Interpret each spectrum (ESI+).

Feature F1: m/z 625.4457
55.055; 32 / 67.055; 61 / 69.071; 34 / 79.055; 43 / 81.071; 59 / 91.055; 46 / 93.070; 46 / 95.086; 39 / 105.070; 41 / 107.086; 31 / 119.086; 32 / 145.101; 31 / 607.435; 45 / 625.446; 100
Ion formula probably C39H61O6+. (p = 0.81). Energy setting: 27.5.
Peak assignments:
  55.055: C4H7+
  67.055: C5H7+
  69.071: C5H9+
  79.055: C6H7+
  81.071: C6H9+
  91.055: C7H7+
  93.070: C7H9+
  95.086: C7H11+
  105.070: C8H9+
  107.086: C8H11+
  119.086: C9H11+
  145.101: C11H13+
  607.435: C39H59O5+
  625.446: precursor

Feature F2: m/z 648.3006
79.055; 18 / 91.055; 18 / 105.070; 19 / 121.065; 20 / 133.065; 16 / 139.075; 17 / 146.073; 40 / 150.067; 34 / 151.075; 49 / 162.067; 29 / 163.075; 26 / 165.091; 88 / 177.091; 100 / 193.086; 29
Ion formula probably C33H46NO12+. (p = 0.62). Energy setting: 27.5.
Peak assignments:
  79.055: C6H7+
  91.055: C7H7+
  105.070: C8H9+
  121.065: C8H9O+
  133.065: C9H9O+
  139.075: C8H11O2+
  146.073: C10H10O+•
  150.067: C9H10O2+•
  151.075: C9H11O2+
  162.067: C10H10O2+•
  163.075: C10H11O2+
  165.091: C10H13O2+
  177.091: C11H13O2+
  193.086: C11H13O3+

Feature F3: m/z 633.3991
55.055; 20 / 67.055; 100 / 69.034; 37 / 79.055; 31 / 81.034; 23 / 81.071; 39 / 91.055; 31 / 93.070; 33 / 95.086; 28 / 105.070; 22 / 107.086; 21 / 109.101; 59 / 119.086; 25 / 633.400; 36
Small ions: 119.086 C9H11+, 109.101 C8H13+, 107.086 C8H11+, 105.070 C8H9+, 95.086 C7H11+, 93.070 C7H9+, 91.055 C7H7+. Energy setting: 27.5.

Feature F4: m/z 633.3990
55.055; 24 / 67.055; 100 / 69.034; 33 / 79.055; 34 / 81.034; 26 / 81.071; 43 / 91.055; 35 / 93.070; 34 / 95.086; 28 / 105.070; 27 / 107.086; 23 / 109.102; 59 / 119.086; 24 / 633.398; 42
Small ions: 119.086 C9H11+, 109.102 C8H13+, 107.086 C8H11+, 105.070 C8H9+, 95.086 C7H11+, 93.070 C7H9+, 91.055 C7H7+, 81.034 C5H5O+. Energy setting: 27.5.

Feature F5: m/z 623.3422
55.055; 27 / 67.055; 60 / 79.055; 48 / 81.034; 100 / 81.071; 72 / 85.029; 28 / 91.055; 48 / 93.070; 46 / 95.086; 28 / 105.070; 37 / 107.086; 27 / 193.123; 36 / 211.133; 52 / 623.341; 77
Ion formula probably C33H51O11+. (p = 0.56). Energy setting: 27.5.
Peak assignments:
  55.055: C4H7+
  67.055: C5H7+
  79.055: C6H7+
  81.034: C5H5O+
  81.071: C6H9+
  85.029: C4H5O2+
  91.055: C7H7+
  93.070: C7H9+
  95.086: C7H11+
  105.070: C8H9+
  107.086: C8H11+
  193.123: C12H17O2+
  211.133: C12H19O3+
  623.341: precursor

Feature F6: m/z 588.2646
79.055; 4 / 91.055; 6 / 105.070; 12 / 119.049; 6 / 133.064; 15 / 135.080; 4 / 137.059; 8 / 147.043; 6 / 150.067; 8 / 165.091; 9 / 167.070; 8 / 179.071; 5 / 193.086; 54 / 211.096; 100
[M+NH4]+ of C27H38O13; a weak lead is COc1cc(C(O)C(CO)Oc2c(OC)cc(CCCO)cc2OC)ccc1OC1OC(CO)C(O)C(O)C1O or something close to it. (p = 0.52). Energy setting: 27.5.
Peak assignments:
  91.055: C7H7+
  105.070: C8H9+
  119.049: C8H7O+
  133.064: C9H9O+
  135.080: C9H11O+
  137.059: C8H9O2+
  147.043: C9H7O2+
  165.091: C10H13O2+
  167.070: C9H11O3+
  179.071: C10H11O3+
  193.086: C11H13O3+
  211.096: C11H15O4+

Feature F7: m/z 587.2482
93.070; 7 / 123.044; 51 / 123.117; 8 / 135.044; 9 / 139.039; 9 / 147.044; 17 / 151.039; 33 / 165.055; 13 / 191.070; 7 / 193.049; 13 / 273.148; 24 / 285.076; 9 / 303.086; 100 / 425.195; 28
Ion C31H39O11+, likely [M+H]+ of C31H38O11; structure open. (p = 0.85). Energy setting: 27.5.
Peak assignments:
  93.070: C7H9+
  123.044: C7H7O2+
  123.117: C9H15+
  135.044: C8H7O2+
  139.039: C7H7O3+
  147.044: C9H7O2+
  151.039: C8H7O3+
  165.055: C9H9O3+
  191.070: C11H11O3+
  193.049: C10H9O4+
  273.148: C17H21O3+
  285.076: C16H13O5+
  303.086: C16H15O6+
  425.195: C25H29O6+

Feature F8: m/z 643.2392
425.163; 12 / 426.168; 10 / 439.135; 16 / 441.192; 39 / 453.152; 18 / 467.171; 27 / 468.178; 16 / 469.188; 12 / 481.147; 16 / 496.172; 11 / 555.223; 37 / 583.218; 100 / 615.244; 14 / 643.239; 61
Ion C34H35N4O9+, likely [M+H]+ of C34H34N4O9; structure open. (p = 0.80). Energy setting: 27.5.
Peak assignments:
  453.152: C23H23N3O7+•
  481.147: C24H23N3O8+•
  496.172: C25H26N3O8+
  555.223: C31H31N4O6+
  583.218: C32H31N4O7+
  615.244: C33H35N4O8+
  643.239: precursor

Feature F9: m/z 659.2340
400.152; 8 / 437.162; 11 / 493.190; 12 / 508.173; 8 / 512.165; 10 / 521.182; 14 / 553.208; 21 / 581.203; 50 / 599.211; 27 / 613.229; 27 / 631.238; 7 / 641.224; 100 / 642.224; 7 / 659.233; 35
[M+H]+ of C34H34N4O10, probably Cc1c(CCC(=O)O)c2cc3[nH]c(cc4nc(cc5nc(cc1[nH]2)C(=O)C5(C)CC(=O)O)C(=O)C4(C)CC(=O)O)c(C)c3CCC(=O)O. (p = 0.73). Energy setting: 27.5.
Peak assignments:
  437.162: C26H21N4O3+
  493.190: C31H27NO5+•
  581.203: C32H29N4O7+
  613.229: C33H33N4O8+
  631.238: C33H35N4O9+
  641.224: C34H33N4O9+
  659.233: precursor
Candidates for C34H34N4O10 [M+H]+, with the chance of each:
  73% Cc1c(CCC(=O)O)c2cc3[nH]c(cc4nc(cc5nc(cc1[nH]2)C(=O)C5(C)CC(=O)O)C(=O)C4(C)CC(=O)O)c(C)c3CCC(=O)O
  27% something else

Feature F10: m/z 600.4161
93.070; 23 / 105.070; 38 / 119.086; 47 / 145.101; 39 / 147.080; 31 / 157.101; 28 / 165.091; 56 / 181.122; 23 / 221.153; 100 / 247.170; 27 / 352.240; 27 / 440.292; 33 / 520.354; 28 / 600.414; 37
Small ions: 157.101 C12H13+, 145.101 C11H13+, 119.086 C9H11+, 105.070 C8H9+, 93.070 C7H9+. Formula candidates: C36H59NO4P+ (100% of fragment height). Energy setting: 27.5.

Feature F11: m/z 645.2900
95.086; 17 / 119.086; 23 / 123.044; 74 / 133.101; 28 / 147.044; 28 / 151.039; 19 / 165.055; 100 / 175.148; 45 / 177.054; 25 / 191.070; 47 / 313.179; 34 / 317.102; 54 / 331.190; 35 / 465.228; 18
Ion C34H45O12+, likely [M+H]+ of C34H44O12; structure open. (p = 0.75). Energy setting: 27.5.
Peak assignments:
  95.086: C7H11+
  119.086: C9H11+
  123.044: C7H7O2+
  133.101: C10H13+
  147.044: C9H7O2+
  151.039: C8H7O3+
  165.055: C9H9O3+
  175.148: C13H19+
  177.054: C10H9O3+
  191.070: C11H11O3+
  313.179: C20H25O3+
  317.102: C17H17O6+
  331.190: C20H27O4+
  465.228: C28H33O6+

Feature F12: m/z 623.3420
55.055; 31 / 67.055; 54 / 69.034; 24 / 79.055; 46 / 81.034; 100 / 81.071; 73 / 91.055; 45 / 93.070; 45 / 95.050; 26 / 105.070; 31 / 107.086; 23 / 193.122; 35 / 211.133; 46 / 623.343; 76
Ion formula probably C33H51O11+. (p = 0.56). Energy setting: 27.5.
Peak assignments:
  55.055: C4H7+
  67.055: C5H7+
  69.034: C4H5O+
  79.055: C6H7+
  81.034: C5H5O+
  81.071: C6H9+
  91.055: C7H7+
  93.070: C7H9+
  95.050: C6H7O+
  105.070: C8H9+
  107.086: C8H11+
  193.122: C12H17O2+
  211.133: C12H19O3+
  623.343: precursor

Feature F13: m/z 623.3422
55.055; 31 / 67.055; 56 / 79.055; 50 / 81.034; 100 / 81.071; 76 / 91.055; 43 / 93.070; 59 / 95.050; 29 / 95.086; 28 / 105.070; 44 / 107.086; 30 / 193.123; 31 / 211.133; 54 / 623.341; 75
Ion formula probably C33H51O11+. (p = 0.56). Energy setting: 27.5.
Peak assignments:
  55.055: C4H7+
  67.055: C5H7+
  79.055: C6H7+
  81.034: C5H5O+
  81.071: C6H9+
  91.055: C7H7+
  93.070: C7H9+
  95.050: C6H7O+
  95.086: C7H11+
  105.070: C8H9+
  107.086: C8H11+
  193.123: C12H17O2+
  211.133: C12H19O3+
  623.341: precursor

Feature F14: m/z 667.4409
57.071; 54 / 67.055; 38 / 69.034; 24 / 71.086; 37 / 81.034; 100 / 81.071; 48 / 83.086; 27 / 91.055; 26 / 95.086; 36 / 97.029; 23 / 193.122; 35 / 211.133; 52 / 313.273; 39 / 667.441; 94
Small ions: 97.029 C5H5O2+, 95.086 C7H11+, 91.055 C7H7+, 83.086 C6H11+, 81.071 C6H9+. Energy setting: 27.5.

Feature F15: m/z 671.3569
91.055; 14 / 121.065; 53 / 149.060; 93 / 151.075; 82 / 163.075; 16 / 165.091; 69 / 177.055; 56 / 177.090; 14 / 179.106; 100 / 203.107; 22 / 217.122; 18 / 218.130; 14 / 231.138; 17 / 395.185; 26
Formula candidates: C41H51O8+ (97% of fragment height). The first would be C41H50O8 as [M+H]+. Under C41H51O8+: main product ions: 395.185 C24H27O5+, 231.138 C15H19O2+, 217.122 C14H17O2+, 203.107 C13H15O2+, 179.106 C11H15O2+, 177.090 C11H13O2+, 177.055 C10H9O3+, 165.091 C10H13O2+, 163.075 C10H11O2+, 151.075 C9H11O2+, 149.060 C9H9O2+, 121.065 C8H9O+, 91.055 C7H7+. Energy setting: 27.5.

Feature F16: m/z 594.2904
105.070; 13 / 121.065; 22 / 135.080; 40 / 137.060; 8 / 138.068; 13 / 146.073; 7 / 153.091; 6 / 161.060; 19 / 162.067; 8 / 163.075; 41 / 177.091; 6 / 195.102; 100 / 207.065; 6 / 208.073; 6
Ion formula probably C30H44NO11+. (p = 0.77). Energy setting: 27.5.
Peak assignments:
  105.070: C8H9+
  121.065: C8H9O+
  135.080: C9H11O+
  137.060: C8H9O2+
  138.068: C8H10O2+•
  153.091: C9H13O2+
  161.060: C10H9O2+
  163.075: C10H11O2+
  177.091: C11H13O2+
  195.102: C11H15O3+
  207.065: C11H11O4+

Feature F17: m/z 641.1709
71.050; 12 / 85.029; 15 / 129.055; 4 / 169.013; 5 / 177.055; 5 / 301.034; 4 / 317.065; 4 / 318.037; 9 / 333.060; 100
[M+H]+ of C28H32O17; probably laricitrin 3-O-rutinoside, COc1cc(-c2oc3cc(O)cc(O)c3c(=O)c2OC2OC(COC3OC(C)C(O)C(O)C3O)C(O)C(O)C2O)cc(O)c1O or a near isomer. (p = 0.81). Energy setting: 27.5.
Peak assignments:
  71.050: C4H7O+
  85.029: C4H5O2+
  169.013: C7H5O5+
  177.055: C10H9O3+
  301.034: C15H9O7+
  333.060: C16H13O8+

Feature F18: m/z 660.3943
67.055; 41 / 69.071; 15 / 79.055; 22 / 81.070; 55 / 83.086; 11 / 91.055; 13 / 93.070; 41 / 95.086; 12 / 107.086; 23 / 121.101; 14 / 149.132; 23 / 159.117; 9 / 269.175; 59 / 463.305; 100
Ion C33H58NO12+, likely [M+NH4]+ of C33H54O12; structure open. (p = 0.81). Energy setting: 27.5.
Peak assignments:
  67.055: C5H7+
  69.071: C5H9+
  79.055: C6H7+
  81.070: C6H9+
  83.086: C6H11+
  91.055: C7H7+
  93.070: C7H9+
  95.086: C7H11+
  107.086: C8H11+
  121.101: C9H13+
  149.132: C11H17+
  159.117: C12H15+
  269.175: C15H25O4+
  463.305: C27H43O6+

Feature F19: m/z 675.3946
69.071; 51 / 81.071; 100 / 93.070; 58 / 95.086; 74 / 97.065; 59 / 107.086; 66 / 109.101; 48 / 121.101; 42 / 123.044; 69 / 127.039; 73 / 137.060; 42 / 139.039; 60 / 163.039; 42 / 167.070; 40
Small ions: 139.039 C7H7O3+, 127.039 C6H7O3+, 123.044 C7H7O2+, 121.101 C9H13+, 109.101 C8H13+, 107.086 C8H11+, 97.065 C6H9O+, 95.086 C7H11+, 93.070 C7H9+, 81.071 C6H9+. Energy setting: 27.5.

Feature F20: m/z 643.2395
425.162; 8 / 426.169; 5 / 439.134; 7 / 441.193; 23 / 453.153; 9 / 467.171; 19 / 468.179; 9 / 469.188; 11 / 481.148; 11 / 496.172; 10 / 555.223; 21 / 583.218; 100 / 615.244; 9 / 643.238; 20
Ion C34H35N4O9+, likely [M+H]+ of C34H34N4O9; structure open. (p = 0.81). Energy setting: 27.5.
Peak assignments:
  425.162: C25H21N4O3+
  426.169: C27H24NO4+
  439.134: C31H19O3+
  481.148: C24H23N3O8+•
  496.172: C25H26N3O8+
  555.223: C31H31N4O6+
  583.218: C32H31N4O7+
  615.244: C33H35N4O8+
  643.238: precursor

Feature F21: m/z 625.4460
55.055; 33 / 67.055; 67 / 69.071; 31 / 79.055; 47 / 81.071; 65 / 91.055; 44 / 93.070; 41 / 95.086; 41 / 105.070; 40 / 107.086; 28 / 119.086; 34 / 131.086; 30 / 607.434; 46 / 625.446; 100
Ion formula probably C39H61O6+. (p = 0.81). Energy setting: 27.5.
Peak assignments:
  55.055: C4H7+
  67.055: C5H7+
  69.071: C5H9+
  79.055: C6H7+
  81.071: C6H9+
  91.055: C7H7+
  93.070: C7H9+
  95.086: C7H11+
  105.070: C8H9+
  107.086: C8H11+
  119.086: C9H11+
  131.086: C10H11+
  607.434: C39H59O5+
  625.446: precursor

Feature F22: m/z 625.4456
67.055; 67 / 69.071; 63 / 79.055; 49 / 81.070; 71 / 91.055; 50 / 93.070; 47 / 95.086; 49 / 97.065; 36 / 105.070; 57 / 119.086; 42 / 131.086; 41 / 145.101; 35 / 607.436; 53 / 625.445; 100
Ion formula probably C39H61O6+. (p = 0.81). Energy setting: 27.5.
Peak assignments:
  67.055: C5H7+
  69.071: C5H9+
  79.055: C6H7+
  81.070: C6H9+
  91.055: C7H7+
  93.070: C7H9+
  95.086: C7H11+
  97.065: C6H9O+
  105.070: C8H9+
  119.086: C9H11+
  131.086: C10H11+
  145.101: C11H13+
  607.436: C39H59O5+
  625.445: precursor

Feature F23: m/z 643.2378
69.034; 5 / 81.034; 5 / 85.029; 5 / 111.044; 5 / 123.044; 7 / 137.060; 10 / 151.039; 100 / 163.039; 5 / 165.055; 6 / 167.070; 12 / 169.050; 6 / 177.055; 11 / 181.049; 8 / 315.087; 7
Ion C33H39O13+, likely [M+H]+ of C33H38O13; structure open. (p = 0.81). Energy setting: 27.5.
Peak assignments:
  69.034: C4H5O+
  81.034: C5H5O+
  85.029: C4H5O2+
  111.044: C6H7O2+
  123.044: C7H7O2+
  137.060: C8H9O2+
  151.039: C8H7O3+
  163.039: C9H7O3+
  165.055: C9H9O3+
  167.070: C9H11O3+
  169.050: C8H9O4+
  177.055: C10H9O3+
  181.049: C9H9O4+
  315.087: C17H15O6+

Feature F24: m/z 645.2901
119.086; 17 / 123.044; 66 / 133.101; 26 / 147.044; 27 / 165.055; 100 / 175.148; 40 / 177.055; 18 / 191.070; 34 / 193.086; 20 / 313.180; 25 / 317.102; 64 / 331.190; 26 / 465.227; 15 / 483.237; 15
Ion C34H45O12+, likely [M+H]+ of C34H44O12; structure open. (p = 0.75). Energy setting: 27.5.
Peak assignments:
  119.086: C9H11+
  123.044: C7H7O2+
  133.101: C10H13+
  147.044: C9H7O2+
  165.055: C9H9O3+
  175.148: C13H19+
  177.055: C10H9O3+
  191.070: C11H11O3+
  193.086: C11H13O3+
  313.180: C20H25O3+
  317.102: C17H17O6+
  331.190: C20H27O4+
  465.227: C28H33O6+
  483.237: C28H35O7+

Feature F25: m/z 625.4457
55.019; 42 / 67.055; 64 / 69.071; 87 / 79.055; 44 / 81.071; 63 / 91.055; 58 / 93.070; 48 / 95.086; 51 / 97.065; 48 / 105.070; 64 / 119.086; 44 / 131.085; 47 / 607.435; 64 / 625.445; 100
Ion formula probably C39H61O6+. (p = 0.81). Energy setting: 27.5.
Peak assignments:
  55.019: C3H3O+
  67.055: C5H7+
  69.071: C5H9+
  79.055: C6H7+
  81.071: C6H9+
  91.055: C7H7+
  93.070: C7H9+
  95.086: C7H11+
  97.065: C6H9O+
  105.070: C8H9+
  119.086: C9H11+
  131.085: C10H11+
  607.435: C39H59O5+
  625.445: precursor

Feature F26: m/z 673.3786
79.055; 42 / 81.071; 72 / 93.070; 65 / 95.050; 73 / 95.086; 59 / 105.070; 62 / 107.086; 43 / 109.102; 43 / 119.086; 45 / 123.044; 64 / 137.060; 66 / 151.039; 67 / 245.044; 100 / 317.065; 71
Formula candidates: C34H57O13+ (91% of fragment height). The first would be C34H56O13 as [M+H]+. Under C34H57O13+: fragments: 317.065 C16H13O7+, 245.044 C13H9O5+, 151.039 C8H7O3+, 137.060 C8H9O2+, 123.044 C7H7O2+, 119.086 C9H11+, 109.102 C8H13+, 107.086 C8H11+, 105.070 C8H9+, 95.086 C7H11+, 95.050 C6H7O+, 93.070 C7H9+, 81.071 C6H9+, 79.055 C6H7+. Energy setting: 27.5.

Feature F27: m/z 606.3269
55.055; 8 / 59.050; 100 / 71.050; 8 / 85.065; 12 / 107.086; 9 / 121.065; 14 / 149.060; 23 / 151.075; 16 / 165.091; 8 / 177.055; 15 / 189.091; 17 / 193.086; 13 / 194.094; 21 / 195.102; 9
Ion C32H48NO10+, likely [M+NH4]+ of C32H44O10; structure open. (p = 0.76). Energy setting: 27.5.
Peak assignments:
  55.055: C4H7+
  59.050: C3H7O+
  71.050: C4H7O+
  85.065: C5H9O+
  107.086: C8H11+
  121.065: C8H9O+
  149.060: C9H9O2+
  151.075: C9H11O2+
  165.091: C10H13O2+
  177.055: C10H9O3+
  189.091: C12H13O2+
  193.086: C11H13O3+
  194.094: C11H14O3+•
  195.102: C11H15O3+

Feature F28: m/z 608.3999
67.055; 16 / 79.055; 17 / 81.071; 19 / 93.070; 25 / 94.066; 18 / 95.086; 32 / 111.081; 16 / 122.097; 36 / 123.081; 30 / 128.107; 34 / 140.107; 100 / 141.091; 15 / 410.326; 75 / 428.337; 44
Losses from the precursor: C6H12O6 to 428.337. Formula candidates: C30H58NO11+ (88% of fragment height). Under C30H58NO11+: main product ions: 428.337 C24H46NO5+, 410.326 C24H44NO4+, 141.091 C8H13O2+, 123.081 C8H11O+, 111.081 C7H11O+, 95.086 C7H11+, 93.070 C7H9+, 81.071 C6H9+, 79.055 C6H7+, 67.055 C5H7+. Energy setting: 27.5.

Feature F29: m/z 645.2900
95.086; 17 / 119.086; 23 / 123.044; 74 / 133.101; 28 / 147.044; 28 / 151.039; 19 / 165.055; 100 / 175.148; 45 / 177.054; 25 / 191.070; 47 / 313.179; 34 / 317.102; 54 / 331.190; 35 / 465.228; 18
Ion C34H45O12+, likely [M+H]+ of C34H44O12; structure open. (p = 0.75). Energy setting: 27.5.
Peak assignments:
  95.086: C7H11+
  119.086: C9H11+
  123.044: C7H7O2+
  133.101: C10H13+
  147.044: C9H7O2+
  151.039: C8H7O3+
  165.055: C9H9O3+
  175.148: C13H19+
  177.054: C10H9O3+
  191.070: C11H11O3+
  313.179: C20H25O3+
  317.102: C17H17O6+
  331.190: C20H27O4+
  465.228: C28H33O6+

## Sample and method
Species named by the depositors: Cinnamomum camphora
MS platform: Q Exactive
Data set: Reference metabolome of Cinnamomum camphora, several tissues, redundant spectra removed
